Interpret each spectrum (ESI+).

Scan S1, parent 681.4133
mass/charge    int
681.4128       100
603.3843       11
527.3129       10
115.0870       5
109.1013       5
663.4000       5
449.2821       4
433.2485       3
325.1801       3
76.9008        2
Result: [M+Na]+ of C42H58O6; best candidate, uncertain: Fucoxanthin, CC(=O)OC1CC(C)(C)C(=C=CC(C)=CC=CC(C)=CC=CC=C(C)C=CC=C(C)C(=O)CC23OC2(C)CC(O)CC3(C)C)C(C)(O)C1. Class: Prenol lipids. RT = 458 s.
Structure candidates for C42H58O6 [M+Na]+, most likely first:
  Fucoxanthin, CC(=O)OC1CC(C)(C)C(=C=CC(C)=CC=CC(C)=CC=CC=C(C)C=CC=C(C)C(=O)CC23OC2(C)CC(O)CC3(C)C)C(C)(O)C1, p=0.57
  CC(=O)OC1CC(C)(C)C(=CCC(C)=CC=CC(C)=CC=CC=C(C)C=CC=C(C)C(=O)CC23OC2(C)CC(O)CC32CC2)C(C)(O)C1, p=0.07
  CC(=O)OC1CC(C)(C)C(=CCC(C)=CC=CC(C)=CCCC=C(C)C=CC=C(C)C(=O)CC23OC2(C)CC(O)C2CC23C)C2(O)CC12, p=0.06
  CC(=O)OC1CC(C)(C)C(=CCC(C)=CC=CC(C)=CC=CC=C(C)C=CC=C(C)C(=O)CC23OC2(C)CC(O)C2CC23C)C(C)(O)C1, p=0.05
  other, p=0.25
Peak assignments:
  109.1013 C8H13+
  325.1801 C21H25O3+
  433.2485 C30H34NaO+
  527.3129 C33H44NaO4+
  663.4000 C42H56NaO5+ (H2O lost)
  681.4128 C42H58NaO6+ (precursor)

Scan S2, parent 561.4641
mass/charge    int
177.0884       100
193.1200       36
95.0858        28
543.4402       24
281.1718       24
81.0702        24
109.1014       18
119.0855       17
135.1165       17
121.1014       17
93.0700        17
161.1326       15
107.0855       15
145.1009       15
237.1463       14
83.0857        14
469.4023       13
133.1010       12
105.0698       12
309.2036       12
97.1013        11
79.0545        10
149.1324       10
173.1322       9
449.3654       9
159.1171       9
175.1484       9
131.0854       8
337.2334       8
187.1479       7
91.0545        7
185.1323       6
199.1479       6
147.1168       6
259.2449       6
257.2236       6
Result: Fragments with one fitting formula: 173.1322 C13H17+, 161.1326 C12H17+, 159.1171 C12H15+, 149.1324 C11H17+, 147.1168 C11H15+, 145.1009 C11H13+, 135.1165 C10H15+, 133.1010 C10H13+, 131.0854 C10H11+, 121.1014 C9H13+, 119.0855 C9H11+, 109.1014 C8H13+, 107.0855 C8H11+, 105.0698 C8H9+, 97.1013 C7H13+, 95.0858 C7H11+, 93.0700 C7H9+, 91.0545 C7H7+, 83.0857 C6H11+, 81.0702 C6H9+, 79.0545 C6H7+. RT = 463 s

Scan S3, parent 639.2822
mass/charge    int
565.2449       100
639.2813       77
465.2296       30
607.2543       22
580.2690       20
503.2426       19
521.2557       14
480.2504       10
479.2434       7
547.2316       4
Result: Ion formula probably C36H39N4O7+. RT = 463 s.
Peak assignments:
  480.2504 C27H34N3O5+
  565.2449 C33H33N4O5+ (C3H6O2 lost)
  607.2543 C35H35N4O6+ (CH4O lost)
  639.2813 C36H39N4O7+ (precursor)

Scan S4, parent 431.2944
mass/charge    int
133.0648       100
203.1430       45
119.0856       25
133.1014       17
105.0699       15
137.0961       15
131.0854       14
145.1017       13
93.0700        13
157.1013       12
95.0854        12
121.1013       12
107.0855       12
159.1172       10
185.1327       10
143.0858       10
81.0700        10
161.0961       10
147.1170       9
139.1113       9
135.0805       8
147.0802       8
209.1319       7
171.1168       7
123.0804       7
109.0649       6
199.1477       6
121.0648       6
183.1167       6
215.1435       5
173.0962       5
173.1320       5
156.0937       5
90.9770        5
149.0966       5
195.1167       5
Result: Likely formula C30H38O2 ([M+H]+, ion C30H39O2+). RT = 471 s.
Structure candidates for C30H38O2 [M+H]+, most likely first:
  CC(C=O)=CC=CC(C)=CC=CC=C(C)C=CC=C(C)C=CC1=C(C)C(=O)CCC1(C)C (in silico), p=0.14
  other, p=0.86
Peak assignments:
  81.0700 C6H9+
  93.0700 C7H9+
  95.0854 C7H11+
  105.0699 C8H9+
  107.0855 C8H11+
  109.0649 C7H9O+
  119.0856 C9H11+
  121.0648 C8H9O+
  121.1013 C9H13+
  123.0804 C8H11O+
  131.0854 C10H11+
  133.0648 C9H9O+
  133.1014 C10H13+
  135.0805 C9H11O+
  137.0961 C9H13O+
  139.1113 C9H15O+
  143.0858 C11H11+
  145.1017 C11H13+
  147.0802 C10H11O+
  147.1170 C11H15+
  149.0966 C10H13O+
  157.1013 C12H13+
  159.1172 C12H15+
  161.0961 C11H13O+
  171.1168 C13H15+
  173.0962 C12H13O+
  173.1320 C13H17+
  183.1167 C14H15+
  185.1327 C14H17+
  195.1167 C15H15+
  199.1477 C15H19+
  203.1430 C14H19O+
  209.1319 C16H17+
  215.1435 C15H19O+

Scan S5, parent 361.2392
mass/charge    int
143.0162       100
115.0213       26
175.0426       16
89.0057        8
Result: Tentatively methyl 3-(3-dodecoxy-3-oxopropyl)sulfanylpropanoate, CCCCCCCCCCCCOC(=O)CCSCCC(=O)OC or a related isomer (C19H36O4S, [M+H]+). RT = 473 s.
Structure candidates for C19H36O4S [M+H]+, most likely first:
  methyl 3-(3-dodecoxy-3-oxopropyl)sulfanylpropanoate, CCCCCCCCCCCCOC(=O)CCSCCC(=O)OC, p=0.51
  3-(3-oxo-3-tridecoxypropyl)sulfanylpropanoic acid, CCCCCCCCCCCCCOC(=O)CCSCCC(=O)O, p=0.04
  other, p=0.45
Peak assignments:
  89.0057 C3H5OS+
  115.0213 C5H7OS+
  143.0162 C6H7O2S+
  175.0426 C7H11O3S+

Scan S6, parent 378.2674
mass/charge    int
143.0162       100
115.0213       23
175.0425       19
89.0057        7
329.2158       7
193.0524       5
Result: Likely methyl 3-(3-dodecoxy-3-oxopropyl)sulfanylpropanoate, CCCCCCCCCCCCOC(=O)CCSCCC(=O)OC or a close isomer (C19H36O4S, [M+NH4]+). Class: Carboxylic acids and derivatives. RT = 473 s.
Structure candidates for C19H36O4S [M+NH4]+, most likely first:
  methyl 3-(3-dodecoxy-3-oxopropyl)sulfanylpropanoate, CCCCCCCCCCCCOC(=O)CCSCCC(=O)OC, p=0.72
  other, p=0.28
Peak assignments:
  89.0057 C3H5OS+
  115.0213 C5H7OS+
  143.0162 C6H7O2S+
  175.0425 C7H11O3S+
  193.0524 C7H13O4S+
  329.2158 C18H33O3S+ (CH7NO lost)

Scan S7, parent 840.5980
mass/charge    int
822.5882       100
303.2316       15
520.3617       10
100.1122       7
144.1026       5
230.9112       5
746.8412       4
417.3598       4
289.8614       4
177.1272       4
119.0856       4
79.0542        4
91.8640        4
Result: Mass differences fit H2O to 822.5882. Fragments with one fitting formula: 144.1026 C7H14NO2+, 100.1122 C6H14N+. RT = 474 s

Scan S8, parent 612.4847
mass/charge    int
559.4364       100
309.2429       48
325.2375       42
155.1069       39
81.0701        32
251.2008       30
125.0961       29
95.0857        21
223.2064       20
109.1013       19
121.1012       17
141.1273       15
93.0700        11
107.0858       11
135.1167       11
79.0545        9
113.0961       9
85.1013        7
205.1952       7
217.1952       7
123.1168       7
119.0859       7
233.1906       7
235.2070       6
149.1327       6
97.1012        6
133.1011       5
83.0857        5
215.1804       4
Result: Tentative formulas, best first: C35H66NO7+, score 0.79. Assuming C35H66NO7+: fragment formulas: 559.4364 C35H59O5+, 325.2375 C19H33O4+, 309.2429 C19H33O3+, 251.2008 C16H27O2+, 233.1906 C16H25O+, 223.2064 C15H27O+, 217.1952 C16H25+, 215.1804 C16H23+, 205.1952 C15H25+, 155.1069 C9H15O2+, 149.1327 C11H17+, 141.1273 C9H17O+, 135.1167 C10H15+, 133.1011 C10H13+, 125.0961 C8H13O+, 123.1168 C9H15+, 121.1012 C9H13+, 119.0859 C9H11+, 113.0961 C7H13O+, 109.1013 C8H13+, 107.0858 C8H11+, 97.1012 C7H13+, 95.0857 C7H11+, 93.0700 C7H9+, 85.1013 C6H13+, 83.0857 C6H11+, 81.0701 C6H9+, 79.0545 C6H7+. RT = 478 s

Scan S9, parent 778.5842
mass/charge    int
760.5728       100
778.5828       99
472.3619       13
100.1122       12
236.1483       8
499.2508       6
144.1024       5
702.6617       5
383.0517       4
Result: Mass differences fit H2O to 760.5728. Fragments with one fitting formula: 144.1024 C7H14NO2+, 100.1122 C6H14N+. RT = 484 s

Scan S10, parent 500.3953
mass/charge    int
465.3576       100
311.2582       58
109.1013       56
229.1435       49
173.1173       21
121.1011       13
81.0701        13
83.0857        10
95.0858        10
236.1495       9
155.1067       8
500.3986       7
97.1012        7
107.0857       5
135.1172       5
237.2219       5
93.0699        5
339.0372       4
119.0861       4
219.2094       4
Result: Likely formula C28H50O6 ([M+NH4]+, ion C28H54NO6+). Class: Glycerolipids. RT = 486 s.
Peak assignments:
  81.0701 C6H9+
  83.0857 C6H11+
  93.0699 C7H9+
  95.0858 C7H11+
  97.1012 C7H13+
  107.0857 C8H11+
  109.1013 C8H13+
  119.0861 C9H11+
  121.1011 C9H13+
  135.1172 C10H15+
  155.1067 C9H15O2+
  173.1173 C9H17O3+
  229.1435 C12H21O4+
  236.1495 C10H22NO5+
  237.2219 C16H29O+
  311.2582 C19H35O3+
  465.3576 C28H49O5+ (H2O + NH3 lost)
  500.3986 C28H54NO6+ (precursor)

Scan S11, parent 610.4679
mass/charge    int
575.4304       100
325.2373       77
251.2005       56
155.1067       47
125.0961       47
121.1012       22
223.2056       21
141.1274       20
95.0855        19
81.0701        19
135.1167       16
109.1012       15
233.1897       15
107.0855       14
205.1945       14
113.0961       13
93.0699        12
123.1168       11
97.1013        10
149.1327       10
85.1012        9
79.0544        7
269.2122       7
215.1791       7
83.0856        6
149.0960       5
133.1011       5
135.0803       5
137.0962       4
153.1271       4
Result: Ion formula probably C35H64NO7+. RT = 495 s.
Peak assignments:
  79.0544 C6H7+
  81.0701 C6H9+
  83.0856 C6H11+
  85.1012 C6H13+
  93.0699 C7H9+
  95.0855 C7H11+
  97.1013 C7H13+
  107.0855 C8H11+
  109.1012 C8H13+
  113.0961 C7H13O+
  121.1012 C9H13+
  123.1168 C9H15+
  125.0961 C8H13O+
  133.1011 C10H13+
  135.0803 C9H11O+
  135.1167 C10H15+
  137.0962 C9H13O+
  141.1274 C9H17O+
  149.0960 C10H13O+
  149.1327 C11H17+
  153.1271 C10H17O+
  155.1067 C9H15O2+
  205.1945 C15H25+
  215.1791 C16H23+
  223.2056 C15H27O+
  233.1897 C16H25O+
  251.2005 C16H27O2+
  269.2122 C16H29O3+
  325.2373 C19H33O4+
  575.4304 C35H59O6+ (H2O + NH3 lost)

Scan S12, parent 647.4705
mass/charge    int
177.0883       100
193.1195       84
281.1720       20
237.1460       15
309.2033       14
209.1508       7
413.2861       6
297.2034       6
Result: Tentative formulas, best first: C33H68NaO10+, score 0.15. RT = 500 s

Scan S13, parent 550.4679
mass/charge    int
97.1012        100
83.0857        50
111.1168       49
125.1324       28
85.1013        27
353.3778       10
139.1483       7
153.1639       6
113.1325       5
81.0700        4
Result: Likely formula C30H60O7 ([M+NH4]+, ion C30H64NO7+). RT = 506 s.
Peak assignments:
  81.0700 C6H9+
  83.0857 C6H11+
  85.1013 C6H13+
  97.1012 C7H13+
  111.1168 C8H15+
  113.1325 C8H17+
  125.1324 C9H17+
  139.1483 C10H19+
  153.1639 C11H21+
  353.3778 C24H49O+

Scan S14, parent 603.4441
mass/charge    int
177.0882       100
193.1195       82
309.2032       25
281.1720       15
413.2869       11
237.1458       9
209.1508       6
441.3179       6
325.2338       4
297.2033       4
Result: Not annotated. RT = 514 s

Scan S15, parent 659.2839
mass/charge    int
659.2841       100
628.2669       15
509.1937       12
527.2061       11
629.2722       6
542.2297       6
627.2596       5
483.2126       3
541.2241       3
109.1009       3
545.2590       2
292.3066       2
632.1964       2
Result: Likely formula C37H40N4O6 ([M+Na]+, ion C37H40N4NaO6+). Class: Tetrapyrroles and derivatives. RT = 523 s.
Structure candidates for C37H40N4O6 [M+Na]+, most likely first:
  C=CC1=C(C)C2=CC3=NC(=C(CC(=O)OC)C4=NC(=CC5=NC(=CC1=N2)C(C)=C5CC)C(C)=C4C(=O)OC)C(CCC(=O)OC)C3C, p=0.19
  C=Cc1c2[nH]c(c1C)C=C1NC(=C3c4[nH]c(c(C)c4C(=O)C3C(=O)OC)C=c3[nH]c(c(C=O)c3CC)=C2)C(CCC(=O)OCC)C1C, p=0.19
  other, p=0.62
Peak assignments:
  109.1009 C8H13+
  527.2061 C31H28N4NaO3+
  545.2590 C36H35NO4+•
  627.2596 C36H36N4NaO5+ (CH4O lost)
  628.2669 C36H37N4NaO5+•
  659.2841 C37H40N4NaO6+ (precursor)

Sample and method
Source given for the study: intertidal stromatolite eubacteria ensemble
MS platform: Q Exactive
Preparation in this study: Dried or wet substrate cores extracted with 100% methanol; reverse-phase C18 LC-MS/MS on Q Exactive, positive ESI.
Material: stromatolite substrate core
Core depth: top
Method: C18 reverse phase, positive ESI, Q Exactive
Extract: methanol (100%)
Title: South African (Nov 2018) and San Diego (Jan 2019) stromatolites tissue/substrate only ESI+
